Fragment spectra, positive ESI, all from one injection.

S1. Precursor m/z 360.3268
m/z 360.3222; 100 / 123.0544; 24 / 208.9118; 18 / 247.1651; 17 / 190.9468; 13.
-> The ion is C22H43NNaO+. This ion alone may not settle the call. RT 8.4 min.

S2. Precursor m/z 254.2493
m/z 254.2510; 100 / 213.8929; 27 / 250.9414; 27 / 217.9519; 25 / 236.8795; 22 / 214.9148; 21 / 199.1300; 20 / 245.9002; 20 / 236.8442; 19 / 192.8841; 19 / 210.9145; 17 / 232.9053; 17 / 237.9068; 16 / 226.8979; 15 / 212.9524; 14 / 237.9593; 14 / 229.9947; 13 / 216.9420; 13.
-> Best ion formula, uncertain: C16H32NO+. A better scan would help confirm this. Much of the strong signal is not assigned to this ion. RT 10.0 min.

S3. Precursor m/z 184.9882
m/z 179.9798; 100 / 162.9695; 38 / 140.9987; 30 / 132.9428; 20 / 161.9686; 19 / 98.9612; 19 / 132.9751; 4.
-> Likely inorganic or metal-containing ion. A better scan would help confirm this. (p = 0.74). RT 8.9 min.

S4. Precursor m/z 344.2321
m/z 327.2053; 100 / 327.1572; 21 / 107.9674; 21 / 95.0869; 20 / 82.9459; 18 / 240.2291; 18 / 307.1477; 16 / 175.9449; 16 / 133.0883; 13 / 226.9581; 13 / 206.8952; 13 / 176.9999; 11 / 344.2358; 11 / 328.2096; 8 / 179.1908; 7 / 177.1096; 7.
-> Mass differences fit NH3 to 327.2053. By mass alone: 95.0869 C7H11+. No confident formula. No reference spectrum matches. RT 9.7 min.

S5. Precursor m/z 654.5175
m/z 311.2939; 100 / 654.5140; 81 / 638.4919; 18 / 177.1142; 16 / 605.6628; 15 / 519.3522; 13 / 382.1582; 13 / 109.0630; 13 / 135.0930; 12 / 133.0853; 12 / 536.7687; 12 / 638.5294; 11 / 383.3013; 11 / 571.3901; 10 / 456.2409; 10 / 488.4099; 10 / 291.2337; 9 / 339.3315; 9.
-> Best ion formula, uncertain: C34H72NO10+. (p = 0.68). RT 8.1 min.
Possible structures for C34H68O10 [M+NH4]+ (probability): CCCCCCCCCCCCCCCCCC(=O)OCCOCCOCCOCCOCCOCCOCCOCCO 0.48; other 0.52

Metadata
Sample origin: Homo sapiens
Acquired on: maXis
Method: C18 reverse phase, ESI positive, maXis
Extract: ethanol-water 1:1
Material: facial skin swab
Clinical group: healthy
Project: Shiseido skin samples
Repository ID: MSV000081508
